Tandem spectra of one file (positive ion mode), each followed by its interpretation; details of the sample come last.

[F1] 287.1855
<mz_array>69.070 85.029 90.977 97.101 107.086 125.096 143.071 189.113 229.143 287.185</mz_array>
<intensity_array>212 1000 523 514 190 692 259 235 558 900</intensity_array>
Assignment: Best ion formula, uncertain: C15H27O5+. The call may need more than this one scan. Eluted at 214 s.
Fragment ions: 69.070 C5H9+ | 85.029 C4H5O2+ | 97.101 C7H13+ | 107.086 C8H11+ | 125.096 C8H13O+ | 143.071 C7H11O3+ | 189.113 C9H17O4+ (C6H10O lost) | 229.143 C12H21O4+ (C3H6O lost) | 287.185 precursor

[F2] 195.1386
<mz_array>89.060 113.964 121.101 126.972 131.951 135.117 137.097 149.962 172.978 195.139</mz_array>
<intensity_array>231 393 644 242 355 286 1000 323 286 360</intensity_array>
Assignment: Ion C12H19O2+, likely [M+H]+ of C12H18O2; structure open. Eluted at 215 s.
Fragment ions: 121.101 C9H13+ (C3H6O2 lost) | 135.117 C10H15+ (C2H4O2 lost) | 137.097 C9H13O+ (C3H6O lost) | 195.139 precursor

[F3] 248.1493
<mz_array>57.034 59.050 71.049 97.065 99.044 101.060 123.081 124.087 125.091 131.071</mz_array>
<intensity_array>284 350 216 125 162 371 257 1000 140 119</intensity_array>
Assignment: Best ion formula, uncertain: C11H22NO5+. A better scan would help confirm this. Eluted at 215 s.
Fragment ions: 57.034 C3H5O+ | 59.050 C3H7O+ | 71.049 C4H7O+ | 97.065 C6H9O+ | 99.044 C5H7O2+ | 101.060 C5H9O2+ | 123.081 C8H11O+ | 131.071 C6H11O3+

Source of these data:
Organism: Homo sapiens
Instrument: Q Exactive
Study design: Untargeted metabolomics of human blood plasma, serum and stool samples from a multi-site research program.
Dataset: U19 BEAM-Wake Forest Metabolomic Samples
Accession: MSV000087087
